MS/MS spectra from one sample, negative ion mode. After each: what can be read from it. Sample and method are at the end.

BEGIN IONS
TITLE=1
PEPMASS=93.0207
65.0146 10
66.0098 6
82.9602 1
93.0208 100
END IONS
Likely formula C3H2N4 ([M-H]-, ion C3HN4-). It comes off at 569 s. CE 40.

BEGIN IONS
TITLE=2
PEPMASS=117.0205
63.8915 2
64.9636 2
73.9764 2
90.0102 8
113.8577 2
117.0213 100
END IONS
Tentative composition C5HN4-. It comes off at 584 s. CE 40.

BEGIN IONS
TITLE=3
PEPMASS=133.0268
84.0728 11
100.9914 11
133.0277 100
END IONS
Tentative composition C4HN6-. May be an in-source fragment. The spectrum may be mixed. It comes off at 592 s. CE 40.

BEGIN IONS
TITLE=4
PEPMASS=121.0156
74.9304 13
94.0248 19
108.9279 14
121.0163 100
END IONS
Tentative composition C4HN4O-. This scan alone may not settle the call. It comes off at 586 s. CE 40.

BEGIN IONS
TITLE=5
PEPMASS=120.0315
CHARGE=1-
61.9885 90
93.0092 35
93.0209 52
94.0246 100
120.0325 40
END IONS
Tentative composition C4H2N5-. This scan alone may not settle the call. Much of the strong signal is not assigned to this ion. It comes off at 570 s. CE 40.

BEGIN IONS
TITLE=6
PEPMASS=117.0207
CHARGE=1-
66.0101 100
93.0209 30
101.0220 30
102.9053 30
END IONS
Tentative composition C5HN4-. It comes off at 590 s. CE 40.

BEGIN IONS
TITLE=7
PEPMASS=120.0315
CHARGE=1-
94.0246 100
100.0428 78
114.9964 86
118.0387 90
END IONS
Tentative composition C4H2N5-. This scan alone may not settle the call. Much of the strong signal is not assigned to this ion. It comes off at 586 s. CE 40.

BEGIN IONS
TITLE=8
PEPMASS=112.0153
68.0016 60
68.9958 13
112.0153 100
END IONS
Likely formula C3H3N3O2 ([M-H]-, ion C3H2N3O2-). The spectrum may be mixed. It comes off at 568 s. CE 40.

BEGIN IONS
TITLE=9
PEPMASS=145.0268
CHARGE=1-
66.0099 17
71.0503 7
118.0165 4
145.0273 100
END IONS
Likely formula C5H2N6 ([M-H]-, ion C5HN6-). It comes off at 583 s. CE 40.

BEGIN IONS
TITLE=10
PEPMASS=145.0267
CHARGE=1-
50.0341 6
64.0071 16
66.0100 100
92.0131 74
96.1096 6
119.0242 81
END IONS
Likely formula C5H2N6 ([M-H]-, ion C5HN6-). This scan alone may not settle the call. It comes off at 572 s. CE 40.
Possible structures for C5H2N6 [M-H]- (probability): cyano-[(dicyanoamino)methyl]cyanamide, N#CN(C#N)CN(C#N)C#N, p=0.08; 6-amino-1,3,5-triazine-2,4-dicarbonitrile, N#Cc1nc(N)nc(C#N)n1, p=0.08; cyano(1,3,5-triazin-2-yl)cyanamide, N#CN(C#N)c1ncncn1, p=0.03; other, p=0.81

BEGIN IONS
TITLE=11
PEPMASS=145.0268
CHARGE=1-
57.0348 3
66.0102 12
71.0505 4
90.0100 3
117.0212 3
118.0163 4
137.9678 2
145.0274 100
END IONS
Likely formula C5H2N6 ([M-H]-, ion C5HN6-). It comes off at 594 s. CE 40.

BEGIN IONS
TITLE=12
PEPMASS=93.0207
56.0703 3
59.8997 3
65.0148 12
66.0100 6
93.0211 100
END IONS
Likely formula C3H2N4 ([M-H]-, ion C3HN4-). It comes off at 595 s. CE 40.

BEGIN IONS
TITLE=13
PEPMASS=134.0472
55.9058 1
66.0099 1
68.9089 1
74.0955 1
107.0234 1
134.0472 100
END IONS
Ion formula C5H4N5-; adduct and structure open. It comes off at 570 s. CE 10.

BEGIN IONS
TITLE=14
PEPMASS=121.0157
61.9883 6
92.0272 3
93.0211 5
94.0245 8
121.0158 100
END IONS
Tentative composition C4HN4O-. This scan alone may not settle the call. It comes off at 570 s. CE 40.

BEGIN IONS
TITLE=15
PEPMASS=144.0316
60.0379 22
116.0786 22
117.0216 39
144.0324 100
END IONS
Ion formula C6H2N5-; adduct and structure open. This scan alone may not settle the call. It comes off at 570 s. CE 40.

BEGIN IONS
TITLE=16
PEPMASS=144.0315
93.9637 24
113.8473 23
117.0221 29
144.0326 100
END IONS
Ion formula C6H2N5-; adduct and structure open. This scan alone may not settle the call. It comes off at 592 s. CE 40.

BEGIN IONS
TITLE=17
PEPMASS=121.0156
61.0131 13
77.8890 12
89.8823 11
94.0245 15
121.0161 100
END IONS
Tentative composition C4HN4O-. This scan alone may not settle the call. It comes off at 575 s. CE 40.

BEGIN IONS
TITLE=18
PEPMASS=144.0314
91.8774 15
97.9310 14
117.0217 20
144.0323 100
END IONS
Ion formula C6H2N5-; adduct and structure open. This scan alone may not settle the call. It comes off at 576 s. CE 40.

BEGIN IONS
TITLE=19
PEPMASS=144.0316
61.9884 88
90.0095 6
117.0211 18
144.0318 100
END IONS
Tentative composition C6H2N5-. It comes off at 565 s. CE 40.

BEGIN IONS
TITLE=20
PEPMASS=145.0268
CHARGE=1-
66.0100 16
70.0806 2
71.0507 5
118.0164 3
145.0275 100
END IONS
Likely formula C5H2N6 ([M-H]-, ion C5HN6-). It comes off at 589 s. CE 40.

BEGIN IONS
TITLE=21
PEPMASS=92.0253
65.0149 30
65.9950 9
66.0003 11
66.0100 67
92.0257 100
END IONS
Likely formula C4H3N3 ([M-H]-, ion C4H2N3-). The spectrum may be mixed. It comes off at 573 s. CE 40.

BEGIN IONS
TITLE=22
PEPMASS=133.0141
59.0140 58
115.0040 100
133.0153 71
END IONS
Ion formula C4H5O5-; adduct and structure open. This scan alone may not settle the call. The spectrum may be mixed. It comes off at 569 s. CE 40.

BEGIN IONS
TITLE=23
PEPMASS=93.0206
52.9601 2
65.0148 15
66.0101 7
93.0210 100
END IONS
Likely formula C3H2N4 ([M-H]-, ion C3HN4-). It comes off at 585 s. CE 40.

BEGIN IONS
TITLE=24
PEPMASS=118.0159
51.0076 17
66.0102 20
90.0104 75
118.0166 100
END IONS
Ion formula C4N5-; adduct and structure open. It comes off at 578 s. CE 40.

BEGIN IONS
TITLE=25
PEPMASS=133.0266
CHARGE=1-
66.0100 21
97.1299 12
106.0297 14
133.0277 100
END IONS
Ion formula C4HN6-; adduct and structure open. May be an in-source fragment. The spectrum may be mixed. It comes off at 574 s. CE 40.

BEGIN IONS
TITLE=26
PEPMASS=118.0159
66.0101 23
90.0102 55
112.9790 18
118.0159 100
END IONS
Ion formula C4N5-; adduct and structure open. It comes off at 572 s. CE 40.

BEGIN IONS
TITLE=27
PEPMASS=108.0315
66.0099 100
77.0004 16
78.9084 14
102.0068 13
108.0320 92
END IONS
Likely formula C3H3N5 ([M-H]-, ion C3H2N5-). It comes off at 572 s. CE 40.

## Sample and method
Mass spectrometer: Thermo Orbitrap Exploris 120
Sample: run type: pooled QC; chromatography: HILIC; Premier ZHILIC column (2.1 × 100 mm, 1.7 μm); material: Colon
Title: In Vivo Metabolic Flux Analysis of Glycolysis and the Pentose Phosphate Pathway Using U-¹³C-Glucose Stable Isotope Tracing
